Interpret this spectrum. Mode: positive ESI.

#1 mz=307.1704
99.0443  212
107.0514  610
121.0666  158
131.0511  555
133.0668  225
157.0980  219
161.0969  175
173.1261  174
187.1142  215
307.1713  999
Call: Ranked ion formulas (unconfirmed): C13H27N2O4S+ (77% of fragment height). RT = 3.6 min

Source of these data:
Species: Homo sapiens
Acquired on: maXis
Preparation in this study: Swab samples, reversed-phase C18 column, positive ion mode LC-MS on a maXis qTOF instrument.
Study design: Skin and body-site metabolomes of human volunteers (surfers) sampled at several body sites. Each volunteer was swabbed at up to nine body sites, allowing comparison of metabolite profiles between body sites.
This injection: material: skin swab, hand; method: C18 column, positive mode, maXis
Project: Surferbiome Morocco
Keywords: surferbiome, americangut
